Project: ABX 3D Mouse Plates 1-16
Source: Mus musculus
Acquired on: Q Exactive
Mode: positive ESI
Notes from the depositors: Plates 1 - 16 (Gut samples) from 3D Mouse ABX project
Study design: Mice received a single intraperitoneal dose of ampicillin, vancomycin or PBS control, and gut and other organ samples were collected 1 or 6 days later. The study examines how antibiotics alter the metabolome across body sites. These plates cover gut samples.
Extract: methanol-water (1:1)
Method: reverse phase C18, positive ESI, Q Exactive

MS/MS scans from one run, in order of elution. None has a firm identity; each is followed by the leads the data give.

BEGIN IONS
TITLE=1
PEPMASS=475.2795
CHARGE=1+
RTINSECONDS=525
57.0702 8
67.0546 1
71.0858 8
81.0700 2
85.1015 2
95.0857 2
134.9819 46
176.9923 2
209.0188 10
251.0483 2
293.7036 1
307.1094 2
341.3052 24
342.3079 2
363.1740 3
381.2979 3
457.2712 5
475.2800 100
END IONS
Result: Tentatively CCCCCCCCCCCCCCCCCC(=O)OCC(O)COP(=O)(O)OC or a related isomer (C22H45O7P, [M+Na]+). Likely class: Glycerophospholipids.
Candidates for C22H45O7P [M+Na]+, with the chance of each: CCCCCCCCCCCCCCCCCC(=O)OCC(O)COP(=O)(O)OC (0.59); CCCCCCCCCCCCCCCCCC(=O)OC(CO)COP(=O)(O)OC (in silico) (0.05); something else (0.36)
Assigned peaks: 57.0702 C4H9+; 71.0858 C5H11+; 95.0857 C7H11+; 134.9819 CH5NaO4P+; 209.0188 C4H11NaO6P+; 341.3052 C21H41O3+; 381.2979 C21H42NaO4+ loss of CH3O3P; 457.2712 C22H43NaO6P+ loss of H2O; 475.2800 C22H45NaO7P+ (precursor)

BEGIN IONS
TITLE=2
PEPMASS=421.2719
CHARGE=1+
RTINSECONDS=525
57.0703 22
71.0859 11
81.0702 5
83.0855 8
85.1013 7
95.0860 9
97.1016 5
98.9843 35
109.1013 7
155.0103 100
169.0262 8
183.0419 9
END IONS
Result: Ion formula probably C21H42O6P+.
Candidates for C21H41O6P [M+H]+, with the chance of each: CPA(18:0/0:0), CCCCCCCCCCCCCCCCCC(=O)OCC1COP(=O)(O)O1 (0.41); something else (0.59)
Assigned peaks: 57.0703 C4H9+; 71.0859 C5H11+; 81.0702 C6H9+; 83.0855 C6H11+; 85.1013 C6H13+; 95.0860 C7H11+; 97.1016 C7H13+; 98.9843 H4O4P+; 109.1013 C8H13+; 155.0103 C3H8O5P+; 169.0262 C4H10O5P+; 183.0419 C5H12O5P+

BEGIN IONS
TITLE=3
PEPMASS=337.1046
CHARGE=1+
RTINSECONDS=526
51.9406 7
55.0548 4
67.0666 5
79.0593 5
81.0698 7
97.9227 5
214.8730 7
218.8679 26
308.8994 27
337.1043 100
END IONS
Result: Ion formula probably C18H18NaO5+. A better scan would help confirm this.

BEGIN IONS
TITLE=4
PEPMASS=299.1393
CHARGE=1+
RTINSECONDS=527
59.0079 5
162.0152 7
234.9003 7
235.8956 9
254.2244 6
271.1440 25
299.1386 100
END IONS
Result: The ion is C17H19N2O3+. A better scan would help confirm this.

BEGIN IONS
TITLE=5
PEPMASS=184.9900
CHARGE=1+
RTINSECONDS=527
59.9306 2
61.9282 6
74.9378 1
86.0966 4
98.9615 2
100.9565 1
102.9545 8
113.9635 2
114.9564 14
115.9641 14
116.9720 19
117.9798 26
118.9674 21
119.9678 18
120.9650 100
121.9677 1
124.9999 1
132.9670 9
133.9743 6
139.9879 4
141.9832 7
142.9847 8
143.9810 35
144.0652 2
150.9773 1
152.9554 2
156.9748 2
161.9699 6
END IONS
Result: Reads as inorganic or metal-containing ion.

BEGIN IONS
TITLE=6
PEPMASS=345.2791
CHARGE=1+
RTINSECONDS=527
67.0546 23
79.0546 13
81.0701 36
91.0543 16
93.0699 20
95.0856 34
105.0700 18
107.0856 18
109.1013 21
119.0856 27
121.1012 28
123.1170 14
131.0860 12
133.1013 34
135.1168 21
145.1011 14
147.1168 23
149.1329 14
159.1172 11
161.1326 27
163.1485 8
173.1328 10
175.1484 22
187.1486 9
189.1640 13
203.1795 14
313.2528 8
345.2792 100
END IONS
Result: Tentatively the lipid FA 22:4;O methyl ester (C23H38O3, [M+H-H2O]+).
Assigned peaks: 67.0546 C5H7+; 79.0546 C6H7+; 81.0701 C6H9+; 91.0543 C7H7+; 93.0699 C7H9+; 95.0856 C7H11+; 105.0700 C8H9+; 107.0856 C8H11+; 109.1013 C8H13+; 119.0856 C9H11+; 121.1012 C9H13+; 123.1170 C9H15+; 131.0860 C10H11+; 133.1013 C10H13+; 135.1168 C10H15+; 145.1011 C11H13+; 147.1168 C11H15+; 149.1329 C11H17+; 159.1172 C12H15+; 161.1326 C12H17+; 163.1485 C12H19+; 173.1328 C13H17+; 175.1484 C13H19+; 187.1486 C14H19+; 189.1640 C14H21+; 203.1795 C15H23+; 313.2528 C22H33O+ loss of CH4O; 345.2792 C23H37O2+ (precursor)

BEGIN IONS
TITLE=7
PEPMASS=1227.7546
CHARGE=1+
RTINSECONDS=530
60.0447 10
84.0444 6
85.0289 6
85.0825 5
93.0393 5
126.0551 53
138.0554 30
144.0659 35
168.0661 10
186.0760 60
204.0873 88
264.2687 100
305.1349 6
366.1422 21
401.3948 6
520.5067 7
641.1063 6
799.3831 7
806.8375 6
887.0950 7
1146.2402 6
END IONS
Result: Tentatively CCCCCCCCCCCCCC=CC(O)C(COC1OC(CO)C(OC2OC(COC3OC(CO)C(O)C(O)C3NC(C)=O)C(O)C(OC3OC(CO)C(O)C(O)C3O)C2O)C(O)C1O)NC(=O)CCCCCCCCCCCCCCC or a related isomer (C60H110N2O23, [M+H]+). Likely class: Sphingolipids.
Candidates for C60H110N2O23 [M+H]+, with the chance of each: Gb4Cer d18:1/16:0, CCCCCCCCCCCCCC=CC(O)C(COC1OC(CO)C(OC2OC(CO)C(OC3OC(CO)C(O)C(OC4OC(CO)C(O)C(O)C4NC(C)=O)C3O)C(O)C2O)C(O)C1O)NC(=O)CCCCCCCCCCCCCCC (0.22); iGb4Cer d18:1/16:0, CCCCCCCCCCCCCC=CC(O)C(COC1OC(CO)C(OC2OC(CO)C(O)C(OC3OC(CO)C(O)C(OC4OC(CO)C(O)C(O)C4NC(C)=O)C3O)C2O)C(O)C1O)NC(=O)CCCCCCCCCCCCCCC (0.04); CCCCCCCCCCCCCC=CC(O)C(COC1OC(CO)C(OC2OC(CO)C(OC3OC(CO)C(O)C(O)C3NC(C)=O)C(OC3OC(CO)C(O)C(O)C3O)C2O)C(O)C1O)NC(=O)CCCCCCCCCCCCCCC (0.04); CCCCCCCCCCCCCC=CC(O)C(COC1OC(CO)C(OC2OC(COC3OC(CO)C(O)C(O)C3NC(C)=O)C(O)C(OC3OC(CO)C(O)C(O)C3O)C2O)C(O)C1O)NC(=O)CCCCCCCCCCCCCCC (0.04); something else (0.66)
Assigned peaks: 60.0447 C2H6NO+; 84.0444 C4H6NO+; 85.0289 C4H5O2+; 126.0551 C6H8NO2+; 138.0554 C7H8NO2+; 144.0659 C6H10NO3+; 168.0661 C8H10NO3+; 186.0760 C8H12NO4+; 204.0873 C8H14NO5+; 264.2687 C18H34N+; 305.1349 C12H21N2O7+; 366.1422 C17H22N2O7+•; 799.3831 C32H63O22+

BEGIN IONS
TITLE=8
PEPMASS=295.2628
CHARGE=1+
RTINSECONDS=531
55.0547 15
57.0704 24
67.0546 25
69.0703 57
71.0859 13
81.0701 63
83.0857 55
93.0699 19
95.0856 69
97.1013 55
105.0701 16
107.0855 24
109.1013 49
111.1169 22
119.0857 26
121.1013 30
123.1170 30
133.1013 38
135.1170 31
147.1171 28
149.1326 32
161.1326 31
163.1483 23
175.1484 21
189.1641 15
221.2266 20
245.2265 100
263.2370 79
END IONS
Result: Tentatively the lipid FA 18:1;O methyl ester (C19H36O3, [M+H-H2O]+).
Assigned peaks: 55.0547 C4H7+; 57.0704 C4H9+; 67.0546 C5H7+; 69.0703 C5H9+; 71.0859 C5H11+; 81.0701 C6H9+; 83.0857 C6H11+; 93.0699 C7H9+; 95.0856 C7H11+; 97.1013 C7H13+; 105.0701 C8H9+; 107.0855 C8H11+; 109.1013 C8H13+; 111.1169 C8H15+; 119.0857 C9H11+; 121.1013 C9H13+; 123.1170 C9H15+; 133.1013 C10H13+; 135.1170 C10H15+; 147.1171 C11H15+; 149.1326 C11H17+; 161.1326 C12H17+; 163.1483 C12H19+; 221.2266 C16H29+ loss of C3H6O2; 245.2265 C18H29+ loss of CH6O2; 263.2370 C18H31O+ loss of CH4O

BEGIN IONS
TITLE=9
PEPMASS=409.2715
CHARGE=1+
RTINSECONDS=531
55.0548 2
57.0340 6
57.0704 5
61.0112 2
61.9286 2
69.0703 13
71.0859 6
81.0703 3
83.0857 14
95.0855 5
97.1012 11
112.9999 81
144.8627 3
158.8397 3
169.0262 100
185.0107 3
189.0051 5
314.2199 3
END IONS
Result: C20H42O6P+; most likely C20H41O6P as [M+H]+. No structure assigned.
Candidates for C20H41O6P [M+H]+, with the chance of each: CCCCCCCCCCCCCCCC1OCC(COP(=O)(O)OC)O1 (in silico) (0.19); something else (0.81)
Assigned peaks: 57.0340 C3H5O+; 57.0704 C4H9+; 69.0703 C5H9+; 71.0859 C5H11+; 83.0857 C6H11+; 95.0855 C7H11+; 97.1012 C7H13+; 112.9999 CH6O4P+; 169.0262 C4H10O5P+

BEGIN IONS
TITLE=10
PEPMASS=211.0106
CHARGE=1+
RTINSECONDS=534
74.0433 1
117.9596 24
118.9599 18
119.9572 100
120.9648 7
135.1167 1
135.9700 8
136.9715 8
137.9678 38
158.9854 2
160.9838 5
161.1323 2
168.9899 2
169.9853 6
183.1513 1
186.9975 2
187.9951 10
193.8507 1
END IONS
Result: Reads as inorganic or metal-containing ion.

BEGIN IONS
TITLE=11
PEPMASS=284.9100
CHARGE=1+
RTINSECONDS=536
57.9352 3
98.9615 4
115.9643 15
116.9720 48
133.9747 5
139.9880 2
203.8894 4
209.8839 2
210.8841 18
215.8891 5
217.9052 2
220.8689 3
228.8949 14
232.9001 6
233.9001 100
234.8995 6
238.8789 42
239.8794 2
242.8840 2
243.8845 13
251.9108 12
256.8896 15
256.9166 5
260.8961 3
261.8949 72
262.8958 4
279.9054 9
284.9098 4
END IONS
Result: Reads as inorganic or metal-containing ion.

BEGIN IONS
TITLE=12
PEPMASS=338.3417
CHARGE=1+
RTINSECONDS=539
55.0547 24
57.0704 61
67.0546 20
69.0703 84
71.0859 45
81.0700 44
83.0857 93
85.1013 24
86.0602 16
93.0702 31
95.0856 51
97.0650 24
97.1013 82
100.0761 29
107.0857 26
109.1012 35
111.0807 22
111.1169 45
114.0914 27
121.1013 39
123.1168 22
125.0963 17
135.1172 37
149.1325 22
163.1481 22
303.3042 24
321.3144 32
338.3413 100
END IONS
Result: C22H44NO+; most likely C22H43NO as [M+H]+. No structure assigned. Likely class: Fatty Acyls.
Assigned peaks: 55.0547 C4H7+; 57.0704 C4H9+; 67.0546 C5H7+; 69.0703 C5H9+; 71.0859 C5H11+; 81.0700 C6H9+; 83.0857 C6H11+; 85.1013 C6H13+; 86.0602 C4H8NO+; 93.0702 C7H9+; 95.0856 C7H11+; 97.0650 C6H9O+; 97.1013 C7H13+; 100.0761 C5H10NO+; 107.0857 C8H11+; 109.1012 C8H13+; 111.0807 C7H11O+; 111.1169 C8H15+; 114.0914 C6H12NO+; 121.1013 C9H13+; 123.1168 C9H15+; 125.0963 C8H13O+; 135.1172 C10H15+; 149.1325 C11H17+; 163.1481 C12H19+; 303.3042 C22H39+ loss of H2O + NH3; 321.3144 C22H41O+ loss of NH3; 338.3413 C22H44NO+ (precursor)

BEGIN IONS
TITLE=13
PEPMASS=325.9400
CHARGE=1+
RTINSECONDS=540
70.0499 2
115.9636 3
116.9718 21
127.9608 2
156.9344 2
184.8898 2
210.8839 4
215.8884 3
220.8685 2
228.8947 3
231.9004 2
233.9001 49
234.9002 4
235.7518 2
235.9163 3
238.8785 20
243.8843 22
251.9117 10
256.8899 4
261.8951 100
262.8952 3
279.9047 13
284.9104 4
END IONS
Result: Reads as inorganic or metal-containing ion.

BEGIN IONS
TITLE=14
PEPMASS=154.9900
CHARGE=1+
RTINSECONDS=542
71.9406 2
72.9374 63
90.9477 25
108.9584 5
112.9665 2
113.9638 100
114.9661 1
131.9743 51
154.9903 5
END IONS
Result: Reads as inorganic or metal-containing ion.

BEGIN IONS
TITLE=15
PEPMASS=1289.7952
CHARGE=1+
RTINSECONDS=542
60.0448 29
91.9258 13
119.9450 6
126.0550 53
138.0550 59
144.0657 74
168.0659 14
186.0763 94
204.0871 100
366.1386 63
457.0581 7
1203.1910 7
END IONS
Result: Fragments with one fitting formula: 168.0659 C8H10NO3+, 144.0657 C6H10NO3+, 138.0550 C7H8NO2+, 126.0550 C6H8NO2+, 60.0448 C2H6NO+.
